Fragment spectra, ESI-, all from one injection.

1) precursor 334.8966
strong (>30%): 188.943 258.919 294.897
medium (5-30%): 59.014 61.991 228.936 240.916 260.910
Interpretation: Likely inorganic or metal-containing ion. Retention 610 s.

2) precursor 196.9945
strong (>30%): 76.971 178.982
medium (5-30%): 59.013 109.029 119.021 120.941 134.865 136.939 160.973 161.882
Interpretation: Likely inorganic or metal-containing ion. The spectrum may be mixed. Retention 619 s.

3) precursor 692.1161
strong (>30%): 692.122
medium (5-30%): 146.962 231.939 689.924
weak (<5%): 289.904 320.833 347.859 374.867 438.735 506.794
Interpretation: Likely inorganic or metal-containing ion. Retention 664 s.

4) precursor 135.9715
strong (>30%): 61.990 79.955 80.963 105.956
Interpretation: Ion formula probably C2H2NO4S-. This scan alone may not settle the call. Retention 588 s.
Peak assignments: 80.963 = HO3S- (loss of C2HNO)

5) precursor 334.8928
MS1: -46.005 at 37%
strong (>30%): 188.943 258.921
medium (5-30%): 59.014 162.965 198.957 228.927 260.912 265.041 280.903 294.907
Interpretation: Likely inorganic or metal-containing ion. Retention 609 s.

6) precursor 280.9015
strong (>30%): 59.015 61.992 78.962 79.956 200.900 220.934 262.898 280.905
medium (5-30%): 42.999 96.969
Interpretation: Likely inorganic or metal-containing ion. The spectrum may be mixed. Retention 588 s.

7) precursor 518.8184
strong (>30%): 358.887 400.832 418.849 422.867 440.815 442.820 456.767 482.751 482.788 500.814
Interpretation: Likely inorganic or metal-containing ion. The spectrum may be mixed. Retention 589 s.

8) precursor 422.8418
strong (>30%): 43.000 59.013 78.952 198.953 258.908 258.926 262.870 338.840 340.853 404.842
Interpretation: Likely inorganic or metal-containing ion. Retention 587 s.

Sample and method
Organism: Homo sapiens
MS platform: ABI Sciex 6600 TripleTOF
This injection: genotype: circLARP2 knockout; material: Cultured cells; strain: PLC/PRF/5 (PLC) hepatocellular carcinoma cell line; chromatography: HILIC; ACQUITY UPLC BEH Amide (100 x 2.1mm,1.7um)
Project: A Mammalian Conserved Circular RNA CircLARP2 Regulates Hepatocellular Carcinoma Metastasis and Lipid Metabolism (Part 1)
